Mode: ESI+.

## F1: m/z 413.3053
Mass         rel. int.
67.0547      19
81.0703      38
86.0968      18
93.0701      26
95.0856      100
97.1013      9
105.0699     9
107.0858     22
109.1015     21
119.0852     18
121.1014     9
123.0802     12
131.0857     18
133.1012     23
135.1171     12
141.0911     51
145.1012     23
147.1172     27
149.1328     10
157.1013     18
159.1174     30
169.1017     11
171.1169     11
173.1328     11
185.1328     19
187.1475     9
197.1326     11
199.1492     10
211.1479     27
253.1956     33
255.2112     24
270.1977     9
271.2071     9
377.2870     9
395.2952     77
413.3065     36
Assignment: Losses from the precursor: H2O to 395.2952. Low-mass fragments fit 173.1328 C13H17+, 171.1169 C13H15+, 169.1017 C13H13+, 159.1174 C12H15+, 157.1013 C12H13+, 149.1328 C11H17+, 147.1172 C11H15+, 145.1012 C11H13+, 135.1171 C10H15+, 133.1012 C10H13+, 131.0857 C10H11+, 121.1014 C9H13+, 119.0852 C9H11+, 109.1015 C8H13+, 107.0858 C8H11+, 105.0699 C8H9+, 97.1013 C7H13+, 95.0856 C7H11+, 93.0701 C7H9+, 86.0968 C5H12N+, 81.0703 C6H9+, 67.0547 C5H7+. Possible markers: 86.0968 (leucine or isoleucine immonium). RT = 248 s

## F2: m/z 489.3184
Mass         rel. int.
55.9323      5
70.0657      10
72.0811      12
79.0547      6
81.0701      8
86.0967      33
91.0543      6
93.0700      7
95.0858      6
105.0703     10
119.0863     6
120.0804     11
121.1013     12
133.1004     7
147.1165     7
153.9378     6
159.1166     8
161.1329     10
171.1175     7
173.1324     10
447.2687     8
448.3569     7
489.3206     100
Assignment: Low-mass fragments fit 173.1324 C13H17+, 171.1175 C13H15+, 161.1329 C12H17+, 159.1166 C12H15+, 147.1165 C11H15+, 133.1004 C10H13+, 121.1013 C9H13+, 120.0804 C8H10N+, 119.0863 C9H11+, 105.0703 C8H9+, 95.0858 C7H11+, 93.0700 C7H9+, 91.0543 C7H7+, 86.0967 C5H12N+, 81.0701 C6H9+, 79.0547 C6H7+, 72.0811 C4H10N+, 70.0657 C4H8N+. Possible markers: 120.0804 (phenylalanine immonium), 91.0543 (benzyl or tropylium), 86.0967 (leucine or isoleucine immonium). Tentative formulas, best first: C24H45N2O8+ (91% of fragment height). RT = 248 s

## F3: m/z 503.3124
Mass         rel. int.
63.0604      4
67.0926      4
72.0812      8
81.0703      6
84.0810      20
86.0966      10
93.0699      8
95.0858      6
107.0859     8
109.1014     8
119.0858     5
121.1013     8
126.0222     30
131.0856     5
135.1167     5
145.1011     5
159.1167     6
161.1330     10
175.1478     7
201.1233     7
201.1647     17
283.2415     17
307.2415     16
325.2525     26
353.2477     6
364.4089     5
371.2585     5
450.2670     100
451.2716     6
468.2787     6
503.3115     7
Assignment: [M+NH4]+ of C25H43NO6S; best candidate, uncertain: CC(CC(=O)NCCS(=O)(=O)O)C1CCC2C3C(O)CC4CC(O)CCC4(C)C3CCC12C. Likely class: Steroids and steroid derivatives. (p = 0.58). RT = 249 s.
Peaks:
- 503.3115 C25H47N2O6S+ (precursor)
- 468.2787 C25H42NO5S+
- 450.2670 C25H40NO4S+
- 371.2585 C24H35O3+
- 325.2525 C23H33O+
- 201.1647 C15H21+
- 201.1233 C9H17N2O3+
- 175.1478 C13H19+
- 161.1330 C12H17+
- 159.1167 C12H15+
- 145.1011 C11H13+
- 135.1167 C10H15+
- 131.0856 C10H11+
- 126.0222 C2H8NO3S+
- 121.1013 C9H13+
- 119.0858 C9H11+
- 109.1014 C8H13+
- 107.0859 C8H11+
- 95.0858 C7H11+
- 93.0699 C7H9+
- 86.0966 C5H12N+
- 84.0810 C5H10N+
- 81.0703 C6H9+
- 72.0812 C4H10N+
Possible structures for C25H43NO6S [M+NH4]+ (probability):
- CC(CC(=O)NCCS(=O)(=O)O)C1CCC2C3C(O)CC4CC(O)CCC4(C)C3CCC12C 0.58
- CC(CC(=O)NCCS(=O)(=O)O)C1CCC2C1C(C)CC1C2C(O)CC2CC(O)CCC21C 0.08
- not listed 0.34

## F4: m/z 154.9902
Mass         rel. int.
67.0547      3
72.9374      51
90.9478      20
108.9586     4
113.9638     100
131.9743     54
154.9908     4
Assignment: Likely inorganic or metal-containing ion. (p = 0.80). RT = 250 s

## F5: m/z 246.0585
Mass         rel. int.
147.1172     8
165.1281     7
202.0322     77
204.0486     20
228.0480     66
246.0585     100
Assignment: Likely formula C13H11NO2S ([M+H]+, ion C13H12NO2S+). (p = 0.87). RT = 251 s.
Peaks:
- 246.0585 C13H12NO2S+ (precursor)
- 228.0480 C13H10NOS+
- 204.0486 C11H10NOS+
- 202.0322 C11H8NOS+

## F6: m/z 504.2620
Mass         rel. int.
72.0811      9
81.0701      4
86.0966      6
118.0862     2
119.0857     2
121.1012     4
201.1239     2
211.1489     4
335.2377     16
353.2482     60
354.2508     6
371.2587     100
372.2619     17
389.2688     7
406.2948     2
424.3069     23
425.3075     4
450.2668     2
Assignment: Best ion formula, uncertain: C24H42NO8S+. RT = 253 s

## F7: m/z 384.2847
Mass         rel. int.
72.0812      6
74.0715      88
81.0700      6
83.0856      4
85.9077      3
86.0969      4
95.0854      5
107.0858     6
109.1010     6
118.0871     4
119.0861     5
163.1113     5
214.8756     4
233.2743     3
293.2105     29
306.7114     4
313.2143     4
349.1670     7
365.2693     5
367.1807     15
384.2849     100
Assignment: Best ion formula, uncertain: C20H38N3O4+. (p = 0.51). RT = 256 s.
Peaks:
- 384.2849 C20H38N3O4+ (precursor)
- 293.2105 C18H29O3+
- 163.1113 C11H15O+
- 119.0861 C9H11+
- 118.0871 C5H12NO2+
- 109.1010 C8H13+
- 107.0858 C8H11+
- 95.0854 C7H11+
- 86.0969 C5H12N+
- 83.0856 C6H11+
- 81.0700 C6H9+
- 72.0812 C4H10N+

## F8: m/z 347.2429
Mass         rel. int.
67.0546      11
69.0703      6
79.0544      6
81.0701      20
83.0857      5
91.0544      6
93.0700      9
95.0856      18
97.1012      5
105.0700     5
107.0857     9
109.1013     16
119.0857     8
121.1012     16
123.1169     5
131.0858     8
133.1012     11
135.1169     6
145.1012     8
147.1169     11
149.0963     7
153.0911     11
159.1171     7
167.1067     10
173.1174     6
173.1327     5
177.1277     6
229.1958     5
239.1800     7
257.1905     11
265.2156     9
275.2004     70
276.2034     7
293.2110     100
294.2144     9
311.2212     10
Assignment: Likely formula C18H34O6 ([M+H]+, ion C18H35O6+). (p = 1.00). RT = 256 s.
Peaks:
- 311.2212 C18H31O4+
- 293.2110 C18H29O3+
- 275.2004 C18H27O2+
- 265.2156 C17H29O2+
- 257.1905 C18H25O+
- 229.1958 C17H25+
- 177.1277 C12H17O+
- 173.1327 C13H17+
- 173.1174 C9H17O3+
- 167.1067 C10H15O2+
- 159.1171 C12H15+
- 153.0911 C9H13O2+
- 149.0963 C10H13O+
- 147.1169 C11H15+
- 145.1012 C11H13+
- 135.1169 C10H15+
- 133.1012 C10H13+
- 131.0858 C10H11+
- 123.1169 C9H15+
- 121.1012 C9H13+
- 119.0857 C9H11+
- 109.1013 C8H13+
- 107.0857 C8H11+
- 105.0700 C8H9+
- 97.1012 C7H13+
- 95.0856 C7H11+
- 93.0700 C7H9+
- 91.0544 C7H7+
- 83.0857 C6H11+
- 81.0701 C6H9+
- 79.0544 C6H7+
- 69.0703 C5H9+
- 67.0546 C5H7+
Possible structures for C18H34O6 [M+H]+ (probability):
- Phloionic acid, O=C(O)CCCCCCCC(O)C(O)CCCCCCCC(=O)O 0.30
- not listed 0.70

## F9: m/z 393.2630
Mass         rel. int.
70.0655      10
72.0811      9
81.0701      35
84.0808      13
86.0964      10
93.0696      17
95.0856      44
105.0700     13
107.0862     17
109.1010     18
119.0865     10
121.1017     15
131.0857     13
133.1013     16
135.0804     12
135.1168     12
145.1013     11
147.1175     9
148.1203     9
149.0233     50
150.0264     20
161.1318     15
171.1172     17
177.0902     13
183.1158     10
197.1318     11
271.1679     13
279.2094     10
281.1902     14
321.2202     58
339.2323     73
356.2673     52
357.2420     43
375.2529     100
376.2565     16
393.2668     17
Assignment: Losses from the precursor: H2O to 375.2529, 2 H2O to 357.2420, 3 H2O to 339.2323. Low-mass fragments fit 171.1172 C13H15+, 161.1318 C12H17+, 147.1175 C11H15+, 145.1013 C11H13+, 135.1168 C10H15+, 133.1013 C10H13+, 131.0857 C10H11+, 121.1017 C9H13+, 119.0865 C9H11+, 109.1010 C8H13+, 107.0862 C8H11+, 105.0700 C8H9+, 95.0856 C7H11+, 93.0696 C7H9+, 86.0964 C5H12N+, 84.0808 C5H10N+, 81.0701 C6H9+, 72.0811 C4H10N+, 70.0655 C4H8N+. RT = 257 s

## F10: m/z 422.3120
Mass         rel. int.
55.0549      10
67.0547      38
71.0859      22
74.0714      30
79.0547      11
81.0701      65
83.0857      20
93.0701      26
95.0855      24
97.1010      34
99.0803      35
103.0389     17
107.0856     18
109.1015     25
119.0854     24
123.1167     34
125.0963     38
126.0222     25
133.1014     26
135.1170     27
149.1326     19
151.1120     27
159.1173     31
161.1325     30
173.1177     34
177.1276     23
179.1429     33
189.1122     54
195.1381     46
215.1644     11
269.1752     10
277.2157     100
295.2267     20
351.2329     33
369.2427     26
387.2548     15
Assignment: Probably MG 18:1;O3, C21H40O7, as [M+NH4]+. (p = 0.82). RT = 258 s.
Peaks:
- 295.2267 C18H31O3+
- 277.2157 C18H29O2+
- 215.1644 C12H23O3+
- 195.1381 C12H19O2+
- 189.1122 C9H17O4+
- 179.1429 C12H19O+
- 177.1276 C12H17O+
- 173.1177 C9H17O3+
- 161.1325 C12H17+
- 159.1173 C12H15+
- 151.1120 C10H15O+
- 149.1326 C11H17+
- 135.1170 C10H15+
- 133.1014 C10H13+
- 125.0963 C8H13O+
- 123.1167 C9H15+
- 119.0854 C9H11+
- 109.1015 C8H13+
- 107.0856 C8H11+
- 103.0389 C4H7O3+
- 99.0803 C6H11O+
- 97.1010 C7H13+
- 95.0855 C7H11+
- 93.0701 C7H9+
- 83.0857 C6H11+
- 81.0701 C6H9+
- 79.0547 C6H7+
- 71.0859 C5H11+
- 67.0547 C5H7+
- 55.0549 C4H7+

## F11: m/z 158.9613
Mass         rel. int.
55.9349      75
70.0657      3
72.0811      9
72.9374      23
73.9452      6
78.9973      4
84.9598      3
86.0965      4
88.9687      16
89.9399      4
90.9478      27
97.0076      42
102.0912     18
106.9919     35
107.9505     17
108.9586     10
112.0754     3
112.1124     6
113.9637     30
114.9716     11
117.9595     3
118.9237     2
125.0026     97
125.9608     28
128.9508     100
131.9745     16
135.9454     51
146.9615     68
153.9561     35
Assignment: Likely inorganic or metal-containing ion. (p = 0.80). RT = 258 s

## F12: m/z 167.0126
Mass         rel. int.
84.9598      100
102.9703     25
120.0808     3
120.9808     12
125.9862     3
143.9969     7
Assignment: Likely inorganic or metal-containing ion. (p = 0.80). RT = 260 s

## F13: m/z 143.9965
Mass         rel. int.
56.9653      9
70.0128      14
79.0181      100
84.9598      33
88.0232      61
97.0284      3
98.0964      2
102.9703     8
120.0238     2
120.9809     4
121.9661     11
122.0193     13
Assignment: Likely inorganic or metal-containing ion. This scan alone may not settle the call. (p = 0.76). RT = 261 s

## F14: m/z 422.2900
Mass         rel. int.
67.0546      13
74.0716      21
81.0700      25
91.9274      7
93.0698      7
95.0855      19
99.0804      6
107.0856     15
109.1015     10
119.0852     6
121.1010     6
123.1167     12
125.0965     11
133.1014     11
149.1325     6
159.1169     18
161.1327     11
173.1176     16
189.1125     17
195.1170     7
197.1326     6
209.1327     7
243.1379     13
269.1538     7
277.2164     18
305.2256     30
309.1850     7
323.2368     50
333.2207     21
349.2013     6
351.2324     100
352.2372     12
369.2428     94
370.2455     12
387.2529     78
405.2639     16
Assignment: [M+NH4]+ of C24H36O5; a weak lead is 3a-7,12-diketo-cholanic-acid, CC(CCC(=O)O)C1CCC2C3C(=O)CC4CC(O)CCC4(C)C3CC(=O)C12C or something close to it. Likely class: Steroids and steroid derivatives. (p = 0.62). RT = 262 s.
Peaks:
- 405.2639 C24H37O5+
- 387.2529 C24H35O4+
- 369.2428 C24H33O3+
- 351.2324 C24H31O2+
- 349.2013 C20H29O5+
- 333.2207 C24H29O+
- 323.2368 C23H31O+
- 309.1850 C21H25O2+
- 305.2256 C23H29+
- 277.2164 C18H29O2+
- 209.1327 C16H17+
- 197.1326 C15H17+
- 195.1170 C15H15+
- 189.1125 C9H17O4+
- 173.1176 C9H17O3+
- 161.1327 C12H17+
- 159.1169 C12H15+
- 149.1325 C11H17+
- 133.1014 C10H13+
- 125.0965 C8H13O+
- 123.1167 C9H15+
- 121.1010 C9H13+
- 119.0852 C9H11+
- 109.1015 C8H13+
- 107.0856 C8H11+
- 99.0804 C6H11O+
- 95.0855 C7H11+
- 93.0698 C7H9+
- 81.0700 C6H9+
- 67.0546 C5H7+
Possible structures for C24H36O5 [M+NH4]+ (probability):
- 3a-7,12-diketo-cholanic-acid, CC(CCC(=O)O)C1CCC2C3C(=O)CC4CC(O)CCC4(C)C3CC(=O)C12C 0.32
- 3alpha-Hydroxy-1,7-dioxo-5beta-cholan-24-oic Acid, CC(CCC(=O)O)C1CCC2C3C(=O)CC4CC(O)CC(=O)C4(C)C3CCC12C 0.05
- CC(CCC(=O)O)C1CCC2C3CC(=O)C4CC(=O)CCC4(C)C3CC(O)C12C 0.03
- not listed 0.60

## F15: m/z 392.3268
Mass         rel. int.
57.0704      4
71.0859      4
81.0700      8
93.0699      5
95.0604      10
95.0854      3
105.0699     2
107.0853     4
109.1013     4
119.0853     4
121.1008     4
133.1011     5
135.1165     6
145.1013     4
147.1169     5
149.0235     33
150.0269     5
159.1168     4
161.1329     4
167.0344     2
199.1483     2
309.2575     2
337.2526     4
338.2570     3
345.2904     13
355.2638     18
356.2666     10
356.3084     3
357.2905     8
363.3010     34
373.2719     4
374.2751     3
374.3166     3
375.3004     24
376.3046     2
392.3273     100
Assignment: Best ion formula, uncertain: C23H42N3O2+. (p = 0.54). RT = 262 s.
Peaks:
- 392.3273 C23H42N3O2+ (precursor)
- 375.3004 C23H39N2O2+
- 374.3166 C23H40N3O+
- 363.3010 C22H39N2O2+
- 357.2905 C23H37N2O+
- 345.2904 C22H37N2O+
- 199.1483 C15H19+
- 161.1329 C12H17+
- 159.1168 C12H15+
- 147.1169 C11H15+
- 145.1013 C11H13+
- 135.1165 C10H15+
- 133.1011 C10H13+
- 121.1008 C9H13+
- 119.0853 C9H11+
- 109.1013 C8H13+
- 107.0853 C8H11+
- 105.0699 C8H9+
- 95.0854 C7H11+
- 95.0604 C5H7N2+
- 93.0699 C7H9+
- 81.0700 C6H9+
- 71.0859 C5H11+
- 57.0704 C4H9+
